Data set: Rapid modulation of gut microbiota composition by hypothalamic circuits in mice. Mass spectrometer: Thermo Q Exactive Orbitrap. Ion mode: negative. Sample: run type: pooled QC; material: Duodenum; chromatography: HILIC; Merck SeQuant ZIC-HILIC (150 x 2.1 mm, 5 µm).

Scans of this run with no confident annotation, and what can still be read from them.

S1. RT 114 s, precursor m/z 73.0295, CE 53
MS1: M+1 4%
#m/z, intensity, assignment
73.0297, 999, C3H5O2- (precursor)
55.0186, 13, C3H3O- (H2O lost)
53.8920, 7, 
Assignment: Ion formula probably C3H5O2-. Confidence 0.88.
Chance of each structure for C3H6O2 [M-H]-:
- propionate, CCC(=O)O: 0.20
- Hydroxyacetone, CC(=O)CO: 0.08
- something else: 0.72

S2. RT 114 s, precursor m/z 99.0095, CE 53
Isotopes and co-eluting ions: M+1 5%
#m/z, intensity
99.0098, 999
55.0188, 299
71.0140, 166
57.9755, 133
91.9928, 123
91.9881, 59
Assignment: Mass differences fit CO to 71.0140, CO2 to 55.0188. Fragments with one fitting formula: 71.0140 C3H3O2-, 55.0188 C3H3O-.

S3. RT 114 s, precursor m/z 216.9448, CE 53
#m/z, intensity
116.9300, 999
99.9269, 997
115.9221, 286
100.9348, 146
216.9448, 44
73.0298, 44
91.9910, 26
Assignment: Reads as inorganic or metal-containing ion. Confidence 0.80.

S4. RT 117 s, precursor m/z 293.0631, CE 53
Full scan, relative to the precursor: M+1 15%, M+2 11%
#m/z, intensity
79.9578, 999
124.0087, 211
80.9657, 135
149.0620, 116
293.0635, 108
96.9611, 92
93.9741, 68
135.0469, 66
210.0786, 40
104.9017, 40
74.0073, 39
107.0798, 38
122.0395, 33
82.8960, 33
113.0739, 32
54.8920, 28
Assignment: Candidate ion formulas, none certain: C10H17N2O4S2-, score 0.17.

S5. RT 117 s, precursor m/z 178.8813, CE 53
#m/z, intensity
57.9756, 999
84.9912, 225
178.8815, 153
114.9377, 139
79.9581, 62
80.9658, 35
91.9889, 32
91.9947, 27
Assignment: Reads as inorganic or metal-containing ion. Confidence 0.80.

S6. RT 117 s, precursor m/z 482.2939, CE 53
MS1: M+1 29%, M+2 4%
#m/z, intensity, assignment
79.9578, 999, 
482.2950, 992, C26H44NO5S- (precursor)
80.9657, 176, HO3S-
106.9821, 89, 
91.9916, 50, 
124.0088, 40, 
57.9757, 29, 
Assignment: Likely Taurolithocholic acid, CC(CCC(=O)NCCS(=O)(=O)O)C1CCC2C3CCC4CC(O)CCC4(C)C3CCC12C or a close isomer (C26H45NO5S, [M-H]-). Class: Steroids and steroid derivatives. Confidence 0.88.
Chance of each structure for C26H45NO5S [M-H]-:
- CC(CCC(=O)O)C1CCC2C3CCC4CC(NCCS(=O)(=O)O)CCC4(C)C3CCC12C: 0.16
- CC(CCC(=O)NCCS(=O)(=O)O)C1CCC2C3C(O)CC4CCCCC4(C)C3CCC12C: 0.12
- Taurolithocholic acid, CC(CCC(=O)NCCS(=O)(=O)O)C1CCC2C3CCC4CC(O)CCC4(C)C3CCC12C: 0.05
- something else: 0.67

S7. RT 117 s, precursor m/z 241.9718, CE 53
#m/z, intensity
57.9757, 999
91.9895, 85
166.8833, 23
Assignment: Reads as inorganic or metal-containing ion. Confidence 0.65.

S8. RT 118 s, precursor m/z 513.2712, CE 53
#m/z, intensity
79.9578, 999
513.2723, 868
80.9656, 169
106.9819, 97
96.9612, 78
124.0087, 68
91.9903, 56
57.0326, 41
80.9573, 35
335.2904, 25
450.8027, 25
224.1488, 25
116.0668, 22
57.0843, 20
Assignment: Ion C26H42NO7S-, likely [M-H]- of C26H43NO7S; structure open. What was isolated is the M+1 isotope of that ion. Confidence 0.80.

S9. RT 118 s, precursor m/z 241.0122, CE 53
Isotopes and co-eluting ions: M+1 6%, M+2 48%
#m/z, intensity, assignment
91.9903, 999, 
59.0139, 428, C2H3O2-
173.0095, 418, C6H5O6- (CH5ClO lost)
112.9892, 297, 
103.0970, 291, 
Assignment: Ion formula probably C7H10ClO7-. This ion alone may not settle the call. Confidence 0.81.

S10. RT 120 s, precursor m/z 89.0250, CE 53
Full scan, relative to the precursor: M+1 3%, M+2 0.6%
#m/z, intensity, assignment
89.0252, 999, C3H5O3- (precursor)
71.0140, 29, C3H3O2- (H2O lost)
87.0094, 22, 
72.9935, 6, C2HO3- (CH4 lost)
Assignment: Ion C3H5O3-, likely [M-H]- of C3H6O3; structure open. Confidence 0.84.
Chance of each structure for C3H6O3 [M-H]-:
- Lactic acid, CC(O)C(=O)O: 0.24
- 1,1-dihydroxypropan-2-one, CC(=O)C(O)O: 0.08
- Dihydroxyacetone, O=C(CO)CO: 0.06
- prop-2-ene-1,1,2-triol, C=C(O)C(O)O: 0.05
- 3,3-dihydroxypropanal, O=CCC(O)O: 0.04
- something else: 0.53

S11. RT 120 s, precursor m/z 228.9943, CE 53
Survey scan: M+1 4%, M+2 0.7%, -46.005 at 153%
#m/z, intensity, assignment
68.9958, 999, CF3-
112.9871, 338, 
182.9896, 98, C3HF6O2- (CH2O2 lost)
Assignment: The ion is C4H3F6O4-. Confidence 0.99.

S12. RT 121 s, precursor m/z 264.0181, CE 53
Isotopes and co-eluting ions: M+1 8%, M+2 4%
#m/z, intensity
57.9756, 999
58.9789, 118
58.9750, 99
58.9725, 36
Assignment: Reads as inorganic or metal-containing ion. Confidence 0.80.

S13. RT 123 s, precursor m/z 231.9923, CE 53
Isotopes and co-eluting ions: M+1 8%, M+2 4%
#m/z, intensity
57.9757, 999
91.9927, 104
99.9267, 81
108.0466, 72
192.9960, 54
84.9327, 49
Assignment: Candidate ion formulas, none certain: C7H6NO6S-, score 0.55. Top candidate: [M-H]- of C7H7NO6S. Under C7H6NO6S-: fragment formulas: 108.0466 C6H6NO-, 57.9757 CNS-.

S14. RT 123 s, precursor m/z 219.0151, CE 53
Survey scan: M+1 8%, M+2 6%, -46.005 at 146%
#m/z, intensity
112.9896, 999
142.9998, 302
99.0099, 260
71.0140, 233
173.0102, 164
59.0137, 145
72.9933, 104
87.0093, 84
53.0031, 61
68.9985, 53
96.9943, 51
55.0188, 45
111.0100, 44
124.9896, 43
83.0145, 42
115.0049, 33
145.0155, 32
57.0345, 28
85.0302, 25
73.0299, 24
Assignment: The ion is C7H7O8-.

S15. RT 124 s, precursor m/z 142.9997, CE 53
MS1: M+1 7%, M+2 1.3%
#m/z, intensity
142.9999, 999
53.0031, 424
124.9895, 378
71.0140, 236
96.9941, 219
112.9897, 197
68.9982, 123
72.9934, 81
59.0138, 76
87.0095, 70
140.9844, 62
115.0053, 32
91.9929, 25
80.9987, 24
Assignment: Mass differences fit H2O to 124.9895, CH2O to 112.9897, CH2O2 to 96.9941, C2H2O3 to 68.9982. Fragments with one fitting formula: 72.9934 C2HO3-, 71.0140 C3H3O2-.

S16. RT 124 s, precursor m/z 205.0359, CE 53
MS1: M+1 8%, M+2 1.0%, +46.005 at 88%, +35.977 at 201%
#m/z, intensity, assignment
112.9895, 999, 
59.0138, 867, C2H3O2-
71.0139, 415, C3H3O2-
72.9933, 356, C2HO3-
99.0098, 332, C4H3O3-
87.0094, 120, C3H3O3-
111.0102, 101, 
145.0157, 100, 
83.0142, 93, C4H3O2-
75.0090, 90, C2H3O3-
68.9983, 87, C3HO2-
173.0102, 81, C6H5O6- (CH4O lost)
115.0050, 72, 
89.0251, 71, C3H5O3-
129.0209, 57, 
55.0188, 57, C3H3O-
117.0210, 34, 
73.0298, 30, 
58.0059, 27, 
85.0301, 27, 
91.9918, 26, 
84.9935, 23, 
Assignment: The ion is C7H9O7-. Confidence 1.00.

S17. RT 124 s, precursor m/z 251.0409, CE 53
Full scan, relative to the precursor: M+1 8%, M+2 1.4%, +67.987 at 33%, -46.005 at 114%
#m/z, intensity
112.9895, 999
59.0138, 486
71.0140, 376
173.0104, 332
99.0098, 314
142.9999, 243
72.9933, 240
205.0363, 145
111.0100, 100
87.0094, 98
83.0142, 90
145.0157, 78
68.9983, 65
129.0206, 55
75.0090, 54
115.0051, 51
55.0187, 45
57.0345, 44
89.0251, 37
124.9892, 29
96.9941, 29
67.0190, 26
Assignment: Ion formula probably C8H11O9-.

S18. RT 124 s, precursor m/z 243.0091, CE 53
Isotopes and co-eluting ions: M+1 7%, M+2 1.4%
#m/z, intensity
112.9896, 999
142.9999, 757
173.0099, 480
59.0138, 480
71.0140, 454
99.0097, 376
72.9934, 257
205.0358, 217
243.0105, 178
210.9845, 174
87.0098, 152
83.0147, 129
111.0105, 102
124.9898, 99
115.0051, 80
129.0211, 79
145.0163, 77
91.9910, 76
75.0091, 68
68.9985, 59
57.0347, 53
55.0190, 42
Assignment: Fragments with one fitting formula: 75.0091 C2H3O3-, 72.9934 C2HO3-, 71.0140 C3H3O2-, 59.0138 C2H3O2-, 57.0347 C3H5O-.

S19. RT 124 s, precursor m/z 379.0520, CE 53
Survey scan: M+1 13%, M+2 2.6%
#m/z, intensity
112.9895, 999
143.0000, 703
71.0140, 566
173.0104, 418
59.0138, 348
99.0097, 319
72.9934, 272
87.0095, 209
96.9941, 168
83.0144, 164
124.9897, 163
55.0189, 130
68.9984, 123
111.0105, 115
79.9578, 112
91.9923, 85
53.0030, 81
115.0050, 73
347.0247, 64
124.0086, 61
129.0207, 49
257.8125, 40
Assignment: Fragments with one fitting formula: 83.0144 C4H3O2-, 72.9934 C2HO3-, 71.0140 C3H3O2-, 59.0138 C2H3O2-, 55.0189 C3H3O-.

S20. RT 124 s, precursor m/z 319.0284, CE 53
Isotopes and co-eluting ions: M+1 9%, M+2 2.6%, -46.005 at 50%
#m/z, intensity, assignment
68.9958, 999, CF3-
112.9870, 148, 
Assignment: Ion formula probably C9H10F3O9-. This ion alone may not settle the call. Confidence 0.85.

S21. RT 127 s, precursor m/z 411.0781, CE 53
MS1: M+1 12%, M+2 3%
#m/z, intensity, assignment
112.9895, 999, 
71.0140, 722, C3H3O2-
143.0000, 649, 
173.0103, 492, C6H5O6-
59.0138, 452, C2H3O2-
347.0273, 335, 
99.0098, 334, C4H3O3-
72.9932, 262, C2HO3-
124.9896, 201, 
91.9896, 200, 
68.9982, 190, C3HO2-
96.9940, 165, C4HO3-
87.0095, 152, C3H3O3-
91.9946, 131, 
330.1793, 128, 
345.7760, 121, 
55.0186, 117, C3H3O-
249.3035, 117, 
98.8672, 114, 
53.0031, 111, C3HO-
93.1062, 107, 
180.0866, 98, 
Assignment: Ion formula probably C14H19O14-. Confidence 0.75.

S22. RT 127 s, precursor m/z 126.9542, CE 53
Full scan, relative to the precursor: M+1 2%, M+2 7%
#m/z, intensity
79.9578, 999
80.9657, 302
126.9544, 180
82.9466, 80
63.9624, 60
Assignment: Reads as inorganic or metal-containing ion. Confidence 0.80.
